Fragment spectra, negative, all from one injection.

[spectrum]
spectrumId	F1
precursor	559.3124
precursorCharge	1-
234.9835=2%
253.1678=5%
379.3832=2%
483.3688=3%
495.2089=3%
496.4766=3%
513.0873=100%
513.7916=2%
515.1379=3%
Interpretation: Ion formula probably C28H47O11-. A better scan would help confirm this. Some main peaks are unassigned, so the spectrum may be mixed. Retention time: 4811 s. Collision energy 35.

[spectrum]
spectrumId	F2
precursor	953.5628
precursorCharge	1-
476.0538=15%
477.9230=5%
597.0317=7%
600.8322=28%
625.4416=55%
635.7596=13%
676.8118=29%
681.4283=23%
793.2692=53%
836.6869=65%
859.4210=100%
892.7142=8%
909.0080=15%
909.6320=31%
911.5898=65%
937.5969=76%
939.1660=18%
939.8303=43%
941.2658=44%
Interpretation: Ion formula probably C46H87N2O14P2-. This ion alone may not settle the call. Some main peaks are unassigned, so the spectrum may be mixed. Retention time: 4792 s. Collision energy 35.

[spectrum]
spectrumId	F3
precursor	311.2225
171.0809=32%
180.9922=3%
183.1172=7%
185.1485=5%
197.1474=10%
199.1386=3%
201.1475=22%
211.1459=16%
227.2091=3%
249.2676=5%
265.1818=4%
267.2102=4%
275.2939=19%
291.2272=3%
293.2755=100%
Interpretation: Ion formula probably C18H31O4-. Some main peaks are unassigned, so the spectrum may be mixed. Retention time: 4799 s. Collision energy 35.

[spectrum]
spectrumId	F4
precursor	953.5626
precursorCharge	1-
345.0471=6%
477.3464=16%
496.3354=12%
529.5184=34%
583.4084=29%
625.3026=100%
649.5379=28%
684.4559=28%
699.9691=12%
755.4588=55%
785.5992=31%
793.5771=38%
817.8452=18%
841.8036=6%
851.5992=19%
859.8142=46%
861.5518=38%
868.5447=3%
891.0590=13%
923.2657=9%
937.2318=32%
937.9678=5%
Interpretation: Tentatively the lipid LPE 18:2 (C23H44NO7P, [2M-H]-). This ion alone may not settle the call. Estimated probability 0.53. Retention time: 4794 s. Collision energy 35.
Annotated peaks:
- 477.3464 = C24H50N2O5P-
- 529.5184 = C33H69O4-
- 625.3026 = C27H51N2O10P2-

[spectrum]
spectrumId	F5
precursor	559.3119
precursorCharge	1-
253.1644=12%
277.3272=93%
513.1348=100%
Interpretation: Ion formula probably C28H47O11-. Some main peaks are unassigned, so the spectrum may be mixed. Retention time: 4814 s. Collision energy 35.

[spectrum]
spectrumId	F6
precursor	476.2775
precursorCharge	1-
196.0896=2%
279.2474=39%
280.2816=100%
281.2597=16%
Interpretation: Ion formula probably C23H43NO7P-. A better scan would help confirm this. Retention time: 4810 s. Collision energy 35.

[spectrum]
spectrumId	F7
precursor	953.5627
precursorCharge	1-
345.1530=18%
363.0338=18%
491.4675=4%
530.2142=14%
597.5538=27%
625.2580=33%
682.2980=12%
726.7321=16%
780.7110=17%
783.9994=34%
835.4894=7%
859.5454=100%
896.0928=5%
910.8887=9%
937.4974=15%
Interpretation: Ion formula probably C46H87N2O14P2-. This ion alone may not settle the call. Retention time: 4790 s. Collision energy 35.

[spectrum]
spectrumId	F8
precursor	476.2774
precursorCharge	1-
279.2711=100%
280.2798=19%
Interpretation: Ion formula probably C23H43NO7P-. A better scan would help confirm this. Retention time: 4804 s. Collision energy 35.

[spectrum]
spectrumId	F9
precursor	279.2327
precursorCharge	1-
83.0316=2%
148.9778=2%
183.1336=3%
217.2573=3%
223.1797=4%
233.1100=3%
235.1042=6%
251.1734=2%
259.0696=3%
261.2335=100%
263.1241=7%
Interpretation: Ion formula probably C18H31O2-. A better scan would help confirm this. Some main peaks are unassigned, so the spectrum may be mixed. Retention time: 4793 s. Collision energy 35.

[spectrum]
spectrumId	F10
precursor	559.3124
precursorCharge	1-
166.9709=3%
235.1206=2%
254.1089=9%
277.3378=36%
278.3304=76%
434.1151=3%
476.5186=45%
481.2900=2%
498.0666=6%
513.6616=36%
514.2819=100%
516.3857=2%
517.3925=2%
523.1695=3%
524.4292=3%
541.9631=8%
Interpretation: Ion formula probably C28H47O11-. A better scan would help confirm this. Some main peaks are unassigned, so the spectrum may be mixed. Retention time: 4813 s. Collision energy 35.

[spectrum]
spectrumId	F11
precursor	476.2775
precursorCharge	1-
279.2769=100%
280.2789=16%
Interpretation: Ion formula probably C23H43NO7P-. A better scan would help confirm this. Retention time: 4809 s. Collision energy 35.

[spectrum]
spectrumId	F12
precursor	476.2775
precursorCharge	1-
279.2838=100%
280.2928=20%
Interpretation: Ion formula probably C23H43NO7P-. A better scan would help confirm this. Retention time: 4806 s. Collision energy 35.

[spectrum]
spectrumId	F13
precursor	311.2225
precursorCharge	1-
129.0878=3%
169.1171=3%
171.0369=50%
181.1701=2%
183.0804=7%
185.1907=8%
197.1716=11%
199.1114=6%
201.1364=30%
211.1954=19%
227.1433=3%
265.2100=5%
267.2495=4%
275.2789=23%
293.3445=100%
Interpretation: Ion formula probably C18H31O4-. Some main peaks are unassigned, so the spectrum may be mixed. Retention time: 4802 s. Collision energy 35.

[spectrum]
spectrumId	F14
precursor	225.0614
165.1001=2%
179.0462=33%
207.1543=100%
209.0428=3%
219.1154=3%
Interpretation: Ion formula probably C7H13O8-. Some main peaks are unassigned, so the spectrum may be mixed. Retention time: 4803 s. Collision energy 35.

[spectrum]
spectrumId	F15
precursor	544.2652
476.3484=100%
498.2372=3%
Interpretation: Ion formula probably C24H44NNaO9P-. This ion alone may not settle the call. Some main peaks are unassigned, so the spectrum may be mixed. Retention time: 4796 s. Collision energy 35.

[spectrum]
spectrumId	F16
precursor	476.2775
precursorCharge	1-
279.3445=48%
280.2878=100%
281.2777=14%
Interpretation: Ion formula probably C23H43NO7P-. A better scan would help confirm this. Retention time: 4807 s. Collision energy 35.

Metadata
Listed for the study as a whole: Petroselinum crispum, blank sample
Acquired on: LTQ-FT (Thermo Fisher Scientific)
This injection: treatment: cultivation shelf grown; cultivar: Paramount; tissue: shoot; organism: Petroselinum crispum
Dataset: LC-MS analysis of parsley
